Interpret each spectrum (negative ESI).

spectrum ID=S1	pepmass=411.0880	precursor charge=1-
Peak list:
mz 194.049 intens 100 (C6H12NO4S-)
mz 411.088 intens 14 (C12H24N2NaO8S2- precursor)
$$$$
Ion formula probably C12H24N2NaO8S2-. This ion alone may not settle the call. Confidence 0.81. Eluted at 372 s. Energy setting: 30.

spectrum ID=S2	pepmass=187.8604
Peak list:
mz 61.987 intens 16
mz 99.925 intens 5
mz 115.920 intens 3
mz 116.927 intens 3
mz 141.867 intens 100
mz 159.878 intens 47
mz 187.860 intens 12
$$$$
Reads as inorganic or metal-containing ion. Confidence 0.80. Eluted at 379 s. Energy setting: 30.

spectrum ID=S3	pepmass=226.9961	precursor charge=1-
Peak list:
mz 57.033 intens 16 (C3H5O- loss of C3H3ClO6)
mz 71.013 intens 18 (C3H3O2- loss of C3H5ClO5)
mz 73.028 intens 6 (C3H5O2- loss of C3H3ClO5)
mz 83.013 intens 10 (C4H3O2- loss of C2H5ClO5)
mz 85.028 intens 15 (C4H5O2- loss of C2H3ClO5)
mz 99.008 intens 100 (C4H3O3- loss of C2H5ClO4)
mz 111.008 intens 42 (C5H3O3- loss of CH5ClO4)
mz 112.987 intens 86 (C4HO4- loss of C2H7ClO3)
mz 129.018 intens 25 (C5H5O4- loss of CH3ClO3)
mz 142.997 intens 8 (C5H3O5- loss of CH5ClO2)
mz 173.008 intens 30 (C6H5O6- loss of H3ClO)
mz 191.019 intens 5 (C6H7O7- loss of HCl)
mz 219.131 intens 3
mz 226.996 intens 15 (C6H8ClO7- precursor)
$$$$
Likely formula C6H9ClO7 ([M-H]-, ion C6H8ClO7-). Confidence 0.81. Eluted at 370 s. Energy setting: 30.
Possible structures (probability): O=C1OC(C(O)CO)C2(O)OC12O as [M+Cl]- 0.08 | 5-[(1S)-1,2-dihydroxyethyl]-4-hydroperoxyoxolane-2,3-dione, O=C1OC(C(O)CO)C(OO)C1=O as [M+Cl]- 0.07 | 5-[(1S)-1,2-dihydroxyethyl]-3,3-dihydroxyoxolane-2,4-dione, O=C1OC(C(O)CO)C(=O)C1(O)O as [M+Cl]- 0.06 | O=C(O)C(O)C(O)C(Cl)C(O)C(=O)O as [M-H]- (in silico) 0.04 | not listed 0.75

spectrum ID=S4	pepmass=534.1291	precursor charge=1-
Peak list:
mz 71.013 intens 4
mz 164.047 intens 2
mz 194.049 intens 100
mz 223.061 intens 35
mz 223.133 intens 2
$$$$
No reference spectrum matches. Ranked ion formulas (unconfirmed): C21H28NO13S- 0.57. If right, neutral C21H29NO13S, [M-H]-. If C21H28NO13S-: assigned ions: 194.049 C6H12NO4S-, 71.013 C3H3O2-. Eluted at 379 s. Energy setting: 30.

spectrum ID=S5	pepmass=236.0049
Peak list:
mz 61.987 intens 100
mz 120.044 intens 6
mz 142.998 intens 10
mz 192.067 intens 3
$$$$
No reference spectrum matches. Ranked ion formulas (unconfirmed): C7H10NO4S2- 0.52; C6H6NO9- 0.48. If C7H10NO4S2-: fragments: 142.998 C6H7S2-, 120.044 C7H6NO-. Eluted at 378 s. Energy setting: 30.

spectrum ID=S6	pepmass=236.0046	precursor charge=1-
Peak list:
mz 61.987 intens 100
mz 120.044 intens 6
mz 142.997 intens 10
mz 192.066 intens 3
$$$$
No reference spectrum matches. Ranked ion formulas (unconfirmed): C6H6NO9- 0.50; C7H10NO4S2- 0.49. By mass alone: 142.997 C5H3O5-. Eluted at 367 s. Energy setting: 30.

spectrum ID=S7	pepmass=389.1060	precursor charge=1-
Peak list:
mz 79.956 intens 2
mz 194.049 intens 100 (C6H12NO4S- loss of C6H13NO4S)
mz 212.820 intens 3
$$$$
Ion formula probably C12H25N2O8S2-. Confidence 0.85. Eluted at 379 s. Energy setting: 30.

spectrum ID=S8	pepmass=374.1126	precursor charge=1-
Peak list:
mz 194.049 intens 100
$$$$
Composition C15H20NO10-; not identified further. This scan alone may not settle the call. Some main peaks are unassigned, so the spectrum may be mixed. Eluted at 376 s. Energy setting: 30.

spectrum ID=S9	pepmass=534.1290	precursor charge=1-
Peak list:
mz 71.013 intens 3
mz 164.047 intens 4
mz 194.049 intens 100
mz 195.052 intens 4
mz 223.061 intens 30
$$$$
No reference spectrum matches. Ranked ion formulas (unconfirmed): C21H28NO13S- 0.34. Eluted at 375 s. Energy setting: 30.

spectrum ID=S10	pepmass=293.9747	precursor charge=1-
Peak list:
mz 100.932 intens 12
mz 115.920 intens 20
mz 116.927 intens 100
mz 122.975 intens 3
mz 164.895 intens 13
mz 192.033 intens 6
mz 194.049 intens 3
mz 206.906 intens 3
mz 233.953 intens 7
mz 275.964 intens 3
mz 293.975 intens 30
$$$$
Reads as inorganic or metal-containing ion. Confidence 0.80. Eluted at 377 s. Energy setting: 30.

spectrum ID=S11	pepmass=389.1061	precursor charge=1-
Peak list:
mz 79.956 intens 3
mz 194.049 intens 100 (C6H12NO4S- loss of C6H13NO4S)
$$$$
Ion formula probably C12H25N2O8S2-. Confidence 0.82. Eluted at 372 s. Energy setting: 30.

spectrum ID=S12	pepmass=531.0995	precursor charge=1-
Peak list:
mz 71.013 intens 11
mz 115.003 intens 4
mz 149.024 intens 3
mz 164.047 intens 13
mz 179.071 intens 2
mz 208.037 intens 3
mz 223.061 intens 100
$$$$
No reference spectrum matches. Ranked ion formulas (unconfirmed): C21H23O16- 0.70; C22H27O11S2- 0.09. If right, neutral C21H24O16, [M-H]-. If C21H23O16-: fragment formulas: 223.061 C11H11O5-, 115.003 C4H3O4-, 71.013 C3H3O2-. Eluted at 364 s. Energy setting: 30.

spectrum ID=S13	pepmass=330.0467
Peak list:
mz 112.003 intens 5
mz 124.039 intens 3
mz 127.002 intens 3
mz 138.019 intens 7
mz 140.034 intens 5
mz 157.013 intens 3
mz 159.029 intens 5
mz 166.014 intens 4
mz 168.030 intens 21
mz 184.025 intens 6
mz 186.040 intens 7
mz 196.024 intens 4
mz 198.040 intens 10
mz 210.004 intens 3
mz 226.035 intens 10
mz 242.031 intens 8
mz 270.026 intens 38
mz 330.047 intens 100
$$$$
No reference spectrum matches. Ranked ion formulas (unconfirmed): C13H16NO5S2- 0.09. By mass alone: 140.034 C6H6NO3-, 127.002 C5H3O4-, 112.003 C4H2NO3-. Eluted at 377 s. Energy setting: 30.

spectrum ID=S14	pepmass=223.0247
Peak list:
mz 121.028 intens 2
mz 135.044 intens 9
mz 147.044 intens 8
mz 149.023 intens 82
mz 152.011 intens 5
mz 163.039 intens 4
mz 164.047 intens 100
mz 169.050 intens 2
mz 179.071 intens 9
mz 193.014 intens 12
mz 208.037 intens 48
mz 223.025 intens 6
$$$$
Likely formula C10H8O6 ([M-H]-, ion C10H7O6-). Some main peaks are unassigned, so the spectrum may be mixed. The spectrum may be mixed. Eluted at 369 s. Energy setting: 30.

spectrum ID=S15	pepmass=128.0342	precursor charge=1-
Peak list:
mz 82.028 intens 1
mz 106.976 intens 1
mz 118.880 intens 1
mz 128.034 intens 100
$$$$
Ion formula probably C5H6NO3-. Eluted at 367 s. Energy setting: 30.

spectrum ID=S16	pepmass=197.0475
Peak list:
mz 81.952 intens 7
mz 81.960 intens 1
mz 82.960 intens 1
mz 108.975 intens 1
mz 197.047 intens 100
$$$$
Reads as inorganic or metal-containing ion. Confidence 0.80. Eluted at 377 s. Energy setting: 30.

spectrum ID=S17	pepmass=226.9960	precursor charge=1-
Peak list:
mz 57.033 intens 15 (C3H5O- loss of C3H3ClO6)
mz 68.997 intens 4
mz 71.013 intens 20 (C3H3O2- loss of C3H5ClO5)
mz 73.028 intens 6 (C3H5O2- loss of C3H3ClO5)
mz 83.013 intens 11 (C4H3O2- loss of C2H5ClO5)
mz 85.028 intens 12 (C4H5O2- loss of C2H3ClO5)
mz 99.008 intens 100 (C4H3O3- loss of C2H5ClO4)
mz 101.023 intens 3
mz 111.008 intens 49 (C5H3O3- loss of CH5ClO4)
mz 112.987 intens 85 (C4HO4- loss of C2H7ClO3)
mz 129.018 intens 30 (C5H5O4- loss of CH3ClO3)
mz 142.997 intens 9 (C5H3O5- loss of CH5ClO2)
mz 173.008 intens 29 (C6H5O6- loss of H3ClO)
mz 191.019 intens 3
mz 226.997 intens 14 (C6H8ClO7- precursor)
$$$$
Likely formula C6H9ClO7 ([M-H]-, ion C6H8ClO7-). Confidence 0.81. Eluted at 366 s. Energy setting: 30.
Possible structures (probability): O=C1OC(C(O)CO)C2(O)OC12O as [M+Cl]- 0.08 | 5-[(1S)-1,2-dihydroxyethyl]-4-hydroperoxyoxolane-2,3-dione, O=C1OC(C(O)CO)C(OO)C1=O as [M+Cl]- 0.07 | 5-[(1S)-1,2-dihydroxyethyl]-3,3-dihydroxyoxolane-2,4-dione, O=C1OC(C(O)CO)C(=O)C1(O)O as [M+Cl]- 0.06 | O=C(O)C(O)C(O)C(Cl)C(O)C(=O)O as [M-H]- (in silico) 0.04 | not listed 0.75

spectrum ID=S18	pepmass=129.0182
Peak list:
mz 57.033 intens 100 (C3H5O- loss of C2O3)
mz 60.919 intens 49
mz 67.018 intens 98 (C4H3O- loss of CH2O3)
$$$$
Ion formula probably C5H5O4-. Confidence 0.52. Eluted at 381 s. Energy setting: 30.

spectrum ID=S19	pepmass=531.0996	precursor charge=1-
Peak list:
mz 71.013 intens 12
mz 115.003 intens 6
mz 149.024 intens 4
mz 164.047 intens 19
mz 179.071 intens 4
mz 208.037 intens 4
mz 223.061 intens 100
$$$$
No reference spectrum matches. Ranked ion formulas (unconfirmed): C21H23O16- 0.71; C22H27O11S2- 0.09. If right, neutral C21H24O16, [M-H]-. If C21H23O16-: fragment formulas: 223.061 C11H11O5-, 115.003 C4H3O4-, 71.013 C3H3O2-. Eluted at 371 s. Energy setting: 30.

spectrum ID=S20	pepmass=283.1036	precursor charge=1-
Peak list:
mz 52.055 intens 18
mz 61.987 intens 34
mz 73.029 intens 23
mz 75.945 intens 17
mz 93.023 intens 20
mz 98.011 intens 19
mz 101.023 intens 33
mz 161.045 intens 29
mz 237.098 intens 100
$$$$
Composition C10H19O9-; not identified further. Eluted at 369 s. Energy setting: 30.

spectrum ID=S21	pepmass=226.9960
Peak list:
mz 57.033 intens 20 (C3H5O- loss of C3H3ClO6)
mz 59.013 intens 5 (C2H3O2- loss of C4H5ClO5)
mz 71.013 intens 19 (C3H3O2- loss of C3H5ClO5)
mz 83.013 intens 15 (C4H3O2- loss of C2H5ClO5)
mz 85.028 intens 17 (C4H5O2- loss of C2H3ClO5)
mz 99.008 intens 100 (C4H3O3- loss of C2H5ClO4)
mz 99.113 intens 4
mz 111.007 intens 40 (C5H3O3- loss of CH5ClO4)
mz 112.987 intens 87 (C4HO4- loss of C2H7ClO3)
mz 129.018 intens 39 (C5H5O4- loss of CH3ClO3)
mz 142.997 intens 9 (C5H3O5- loss of CH5ClO2)
mz 149.954 intens 4
mz 173.009 intens 25 (C6H5O6- loss of H3ClO)
mz 218.116 intens 14
mz 226.997 intens 18 (C6H8ClO7- precursor)
$$$$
Likely formula C6H9ClO7 ([M-H]-, ion C6H8ClO7-). Confidence 0.80. Eluted at 373 s. Energy setting: 30.
Possible structures (probability): O=C1OC(C(O)CO)C2(O)OC12O as [M+Cl]- 0.08 | 5-[(1S)-1,2-dihydroxyethyl]-4-hydroperoxyoxolane-2,3-dione, O=C1OC(C(O)CO)C(OO)C1=O as [M+Cl]- 0.07 | 5-[(1S)-1,2-dihydroxyethyl]-3,3-dihydroxyoxolane-2,4-dione, O=C1OC(C(O)CO)C(=O)C1(O)O as [M+Cl]- 0.06 | O=C(O)C(O)C(O)C(Cl)C(O)C(=O)O as [M-H]- (in silico) 0.04 | not listed 0.75

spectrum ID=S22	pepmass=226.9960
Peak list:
mz 57.033 intens 18 (C3H5O- loss of C3H3ClO6)
mz 71.012 intens 17 (C3H3O2- loss of C3H5ClO5)
mz 73.028 intens 6 (C3H5O2- loss of C3H3ClO5)
mz 83.013 intens 13 (C4H3O2- loss of C2H5ClO5)
mz 85.028 intens 16 (C4H5O2- loss of C2H3ClO5)
mz 99.008 intens 100 (C4H3O3- loss of C2H5ClO4)
mz 111.008 intens 53 (C5H3O3- loss of CH5ClO4)
mz 112.987 intens 93 (C4HO4- loss of C2H7ClO3)
mz 129.018 intens 30 (C5H5O4- loss of CH3ClO3)
mz 142.997 intens 11 (C5H3O5- loss of CH5ClO2)
mz 173.008 intens 31 (C6H5O6- loss of H3ClO)
mz 191.019 intens 2
mz 200.019 intens 2
mz 226.996 intens 17 (C6H8ClO7- precursor)
$$$$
Likely formula C6H9ClO7 ([M-H]-, ion C6H8ClO7-). Confidence 0.81. Eluted at 378 s. Energy setting: 30.
Possible structures (probability): O=C1OC(C(O)CO)C2(O)OC12O as [M+Cl]- 0.08 | 5-[(1S)-1,2-dihydroxyethyl]-4-hydroperoxyoxolane-2,3-dione, O=C1OC(C(O)CO)C(OO)C1=O as [M+Cl]- 0.07 | 5-[(1S)-1,2-dihydroxyethyl]-3,3-dihydroxyoxolane-2,4-dione, O=C1OC(C(O)CO)C(=O)C1(O)O as [M+Cl]- 0.06 | O=C(O)C(O)C(O)C(Cl)C(O)C(=O)O as [M-H]- (in silico) 0.04 | not listed 0.75

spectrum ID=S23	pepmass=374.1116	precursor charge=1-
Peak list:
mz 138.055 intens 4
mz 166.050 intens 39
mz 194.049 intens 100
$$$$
Reads as magnesium adduct ion (MgC12H22N4O6S-). Confidence 0.54. Eluted at 380 s. Energy setting: 30.

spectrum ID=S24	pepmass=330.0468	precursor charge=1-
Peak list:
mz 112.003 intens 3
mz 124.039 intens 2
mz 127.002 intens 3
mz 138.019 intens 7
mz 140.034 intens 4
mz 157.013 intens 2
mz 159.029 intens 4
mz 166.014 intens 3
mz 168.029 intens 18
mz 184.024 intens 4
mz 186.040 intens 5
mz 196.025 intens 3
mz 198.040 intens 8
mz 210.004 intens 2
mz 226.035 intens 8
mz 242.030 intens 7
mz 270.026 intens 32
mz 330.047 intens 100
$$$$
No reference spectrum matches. Formula: undetermined. By mass alone: 112.003 C4H2NO3-. Eluted at 380 s. Energy setting: 30.

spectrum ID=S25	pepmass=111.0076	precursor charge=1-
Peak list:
mz 55.018 intens 27 (C3H3O- loss of C2O2)
mz 83.013 intens 100 (C4H3O2- loss of CO)
mz 101.098 intens 4
mz 111.008 intens 16 (C5H3O3- precursor)
$$$$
Likely formula C5H4O3 ([M-H]-, ion C5H3O3-). This scan alone may not settle the call. Confidence 0.71. Eluted at 369 s. Energy setting: 30.
Possible structures for C5H4O3 [M-H]- (probability): 3-hydroxy-2H-pyran-2-one, O=c1occcc1O 0.26 | 3-Hydroxy-4H-pyran-4-one, O=c1ccocc1O 0.03 | not listed 0.71

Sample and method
Organism: Arabidopsis thaliana
Instrument: Thermo Q Exactive HF hybrid Orbitrap
This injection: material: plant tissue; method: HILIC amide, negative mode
Dataset: Arabidopsis Nit1 knockout metabolomics
Accession: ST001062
